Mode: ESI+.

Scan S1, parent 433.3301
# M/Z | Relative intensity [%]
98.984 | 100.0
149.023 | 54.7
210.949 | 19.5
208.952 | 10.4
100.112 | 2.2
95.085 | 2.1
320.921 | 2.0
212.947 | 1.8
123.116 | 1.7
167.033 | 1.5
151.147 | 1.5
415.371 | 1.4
Best ion formula, uncertain: C27H45O4+. Much of the strong signal is not assigned to this ion. Elutes at 77.5 min.

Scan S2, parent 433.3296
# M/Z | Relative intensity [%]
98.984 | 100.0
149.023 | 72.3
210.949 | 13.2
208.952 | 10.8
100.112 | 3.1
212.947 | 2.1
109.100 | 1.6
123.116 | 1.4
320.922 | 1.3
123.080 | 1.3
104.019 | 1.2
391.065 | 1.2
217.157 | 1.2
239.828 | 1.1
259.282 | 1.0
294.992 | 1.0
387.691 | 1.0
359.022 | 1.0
Best ion formula, uncertain: C27H45O4+. Much of the strong signal is not assigned to this ion. Elutes at 76.5 min.

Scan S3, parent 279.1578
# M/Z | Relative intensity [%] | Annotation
149.023 | 100.0 | C8H5O3+
137.096 | 39.5 | C9H13O+
109.101 | 32.1 | C8H13+
123.080 | 31.0 | C8H11O+
261.220 | 24.6 | 
123.117 | 24.2 | C9H15+
95.085 | 22.7 | C7H11+
121.101 | 21.8 | C9H13+
135.116 | 20.8 | C10H15+
116.968 | 17.5 | 
139.112 | 16.0 | C9H15O+
149.132 | 15.8 | C11H17+
107.085 | 15.2 | C8H11+
163.111 | 14.0 | C11H15O+
201.045 | 13.3 | 
243.210 | 13.0 | 
135.080 | 12.9 | C9H11O+
173.132 | 12.7 | C13H17+
Ion C16H23O4+, likely [M+H]+ of C16H22O4; structure open. Estimated probability 0.85. Elutes at 76.8 min.
Possible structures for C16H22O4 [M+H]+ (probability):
  Dibutyl phthalate, CCCCOC(=O)c1ccccc1C(=O)OCCCC, p=26%
  MEHP, CCCCC(CC)COC(=O)c1ccccc1C(=O)O, p=9%
  Diisobutyl phthalate, CC(C)COC(=O)c1ccccc1C(=O)OCC(C)C, p=8%
  Octyl hydrogen phthalate, CCCCCCCCOC(=O)c1ccccc1C(=O)O, p=4%
  something else, p=53%

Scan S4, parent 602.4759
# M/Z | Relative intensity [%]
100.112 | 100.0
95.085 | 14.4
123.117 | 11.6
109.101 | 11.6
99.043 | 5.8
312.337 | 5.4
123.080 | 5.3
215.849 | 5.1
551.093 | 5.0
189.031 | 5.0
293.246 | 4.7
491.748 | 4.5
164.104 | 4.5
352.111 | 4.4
Candidate ion formulas, none certain: C37H64NO5+ (score 0.69, explains 74%). If C37H64NO5+: assigned ions: 293.246 C19H33O2+, 123.117 C9H15+, 123.080 C8H11O+, 109.101 C8H13+, 99.043 C5H7O2+, 95.085 C7H11+. Elutes at 76.1 min.

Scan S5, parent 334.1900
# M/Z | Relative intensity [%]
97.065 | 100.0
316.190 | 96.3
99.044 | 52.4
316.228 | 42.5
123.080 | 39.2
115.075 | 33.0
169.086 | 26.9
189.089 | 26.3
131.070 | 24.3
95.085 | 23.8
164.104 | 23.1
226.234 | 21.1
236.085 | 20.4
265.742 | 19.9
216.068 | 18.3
Small ions: 169.086 C9H13O3+, 131.070 C6H11O3+, 123.080 C8H11O+, 115.075 C6H11O2+, 99.044 C5H7O2+, 97.065 C6H9O+, 95.085 C7H11+. Elutes at 77.7 min.

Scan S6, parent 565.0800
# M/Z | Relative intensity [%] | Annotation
100.112 | 100.0 | C6H14N+
95.085 | 53.8 | C7H11+
123.116 | 49.2 | C9H15+
282.279 | 45.8 | 
109.101 | 44.1 | C8H13+
310.309 | 38.0 | 
97.102 | 35.8 | C7H13+
171.172 | 26.9 | 
123.078 | 22.9 | 
425.499 | 22.1 | 
473.286 | 21.6 | 
253.115 | 21.4 | 
348.671 | 21.1 | 
Best ion formula, uncertain: C16H27N2O16P2+. A better scan would help confirm this. Estimated probability 0.88. Elutes at 77.1 min.
Possible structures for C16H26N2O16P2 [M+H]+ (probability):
  dTDP-D-glucose, Cc1cn(C2CC(O)C(COP(=O)(O)OP(=O)(O)OC3OC(CO)C(O)C(O)C3O)O2)c(=O)[nH]c1=O, p=18%
  something else, p=82%

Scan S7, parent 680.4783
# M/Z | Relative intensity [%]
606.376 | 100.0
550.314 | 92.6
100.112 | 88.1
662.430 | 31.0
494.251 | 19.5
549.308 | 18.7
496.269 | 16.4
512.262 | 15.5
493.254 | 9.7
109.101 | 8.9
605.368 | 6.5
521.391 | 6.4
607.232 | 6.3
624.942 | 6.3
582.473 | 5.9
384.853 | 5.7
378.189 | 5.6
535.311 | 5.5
Small ions: 109.101 C8H13+, 100.112 C6H14N+. Elutes at 76.1 min.

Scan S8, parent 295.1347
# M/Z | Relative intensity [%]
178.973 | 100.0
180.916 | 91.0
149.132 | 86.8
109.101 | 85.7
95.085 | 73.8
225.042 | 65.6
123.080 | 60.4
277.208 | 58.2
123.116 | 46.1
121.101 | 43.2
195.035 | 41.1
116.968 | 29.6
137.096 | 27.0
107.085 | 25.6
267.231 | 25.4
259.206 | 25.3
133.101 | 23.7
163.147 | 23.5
Small ions: 149.132 C11H17+, 137.096 C9H13O+, 133.101 C10H13+, 123.116 C9H15+, 123.080 C8H11O+, 121.101 C9H13+, 109.101 C8H13+, 107.085 C8H11+, 95.085 C7H11+. Elutes at 77.2 min.

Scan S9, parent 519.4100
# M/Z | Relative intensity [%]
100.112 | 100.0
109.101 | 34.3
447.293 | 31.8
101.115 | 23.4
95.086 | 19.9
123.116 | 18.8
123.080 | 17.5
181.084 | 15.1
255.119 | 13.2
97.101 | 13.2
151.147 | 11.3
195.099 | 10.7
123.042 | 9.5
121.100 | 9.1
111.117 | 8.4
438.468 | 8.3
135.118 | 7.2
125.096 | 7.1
Small ions: 151.147 C11H19+, 125.096 C8H13O+, 123.116 C9H15+, 109.101 C8H13+, 100.112 C6H14N+, 97.101 C7H13+, 95.086 C7H11+. Elutes at 76.7 min.

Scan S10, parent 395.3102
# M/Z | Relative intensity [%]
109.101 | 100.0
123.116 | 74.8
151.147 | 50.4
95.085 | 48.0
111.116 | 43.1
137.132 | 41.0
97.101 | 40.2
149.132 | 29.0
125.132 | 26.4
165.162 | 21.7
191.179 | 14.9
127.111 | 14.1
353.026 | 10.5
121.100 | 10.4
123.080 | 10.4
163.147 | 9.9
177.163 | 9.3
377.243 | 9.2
Small ions: 163.147 C12H19+, 151.147 C11H19+, 149.132 C11H17+, 137.132 C10H17+, 125.132 C9H17+, 123.116 C9H15+, 123.080 C8H11O+, 121.100 C9H13+, 111.116 C8H15+, 109.101 C8H13+, 97.101 C7H13+, 95.085 C7H11+. Elutes at 77.2 min.

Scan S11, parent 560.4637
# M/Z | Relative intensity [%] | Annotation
100.112 | 100.0 | C6H14N+
439.035 | 3.8 | 
123.079 | 3.7 | 
258.251 | 3.6 | 
316.377 | 3.5 | 
242.815 | 3.2 | 
147.809 | 3.2 | 
392.841 | 3.0 | 
191.134 | 2.9 | 
393.805 | 2.8 | 
Best ion formula, uncertain: C35H62NO4+. Estimated probability 0.72. Elutes at 77.2 min.

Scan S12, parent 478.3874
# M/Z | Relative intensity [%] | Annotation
100.112 | 100.0 | 
419.851 | 20.2 | 
109.101 | 12.0 | C8H13+
360.839 | 10.3 | 
123.081 | 7.5 | C8H11O+
142.122 | 7.3 | 
123.118 | 5.5 | 
254.144 | 4.7 | 
121.101 | 4.5 | C9H13+
151.148 | 4.5 | C11H19+
286.000 | 4.5 | 
127.863 | 4.4 | 
321.015 | 4.4 | 
131.847 | 4.3 | 
142.028 | 4.3 | 
373.737 | 4.2 | 
180.872 | 4.2 | 
322.917 | 4.1 | 
Best ion formula, uncertain: C29H52NO4+. This ion alone may not settle the call. Estimated probability 0.59. Elutes at 76.9 min.

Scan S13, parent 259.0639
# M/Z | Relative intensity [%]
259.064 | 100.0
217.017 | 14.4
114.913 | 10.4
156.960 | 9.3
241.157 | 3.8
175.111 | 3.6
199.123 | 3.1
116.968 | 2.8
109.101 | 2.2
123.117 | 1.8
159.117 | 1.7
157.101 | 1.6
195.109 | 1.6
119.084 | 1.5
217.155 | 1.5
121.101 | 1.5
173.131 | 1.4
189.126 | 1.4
Mass differences fit C3H6 to 217.017. Small ions: 123.117 C9H15+, 121.101 C9H13+, 109.101 C8H13+. Elutes at 77.6 min.

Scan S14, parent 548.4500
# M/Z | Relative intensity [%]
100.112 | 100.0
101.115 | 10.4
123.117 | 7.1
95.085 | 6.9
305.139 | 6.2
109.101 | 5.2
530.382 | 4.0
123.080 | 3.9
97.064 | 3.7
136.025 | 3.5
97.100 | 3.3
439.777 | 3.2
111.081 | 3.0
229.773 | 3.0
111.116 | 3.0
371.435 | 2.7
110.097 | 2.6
Candidate ion formulas, none certain: C30H62NO7+ (score 0.66, explains 54%). If C30H62NO7+: assigned ions: 123.117 C9H15+, 109.101 C8H13+, 95.085 C7H11+. Elutes at 77.0 min.

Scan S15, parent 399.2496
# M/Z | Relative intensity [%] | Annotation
199.072 | 100.0 | C6H16O5P+
143.010 | 52.4 | C2H8O5P+
98.984 | 49.1 | H4O4P+
111.044 | 38.8 | C6H7O2+
101.096 | 30.9 | C6H13O+
101.059 | 29.5 | C5H9O2+
213.054 | 25.1 | 
129.054 | 20.2 | C6H9O3+
125.000 | 19.0 | C2H6O4P+
100.112 | 16.4 | 
343.072 | 13.3 | 
267.119 | 12.2 | 
109.101 | 9.7 | C8H13+
95.085 | 9.3 | C7H11+
135.116 | 9.3 | C10H15+
381.315 | 9.0 | 
123.041 | 8.5 | 
181.083 | 7.7 | 
[M+H]+ of C18H39O7P; probably Tri(butoxyethyl)phosphate, CCCCOCCOP(=O)(OCCOCCCC)OCCOCCCC or a near isomer. Likely class: Organic phosphoric acids and derivatives. Estimated probability 0.83. Elutes at 76.9 min.
Possible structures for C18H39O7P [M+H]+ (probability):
  Tri(butoxyethyl)phosphate, CCCCOCCOP(=O)(OCCOCCCC)OCCOCCCC, p=40%
  something else, p=60%

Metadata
Organism or sample type: Mus musculus
Mass spectrometer: LTQ Orbitrap Velos
Method: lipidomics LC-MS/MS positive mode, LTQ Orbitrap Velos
Material: lung
Time: 4 days
Treatment: mock infection (PBS)
Study: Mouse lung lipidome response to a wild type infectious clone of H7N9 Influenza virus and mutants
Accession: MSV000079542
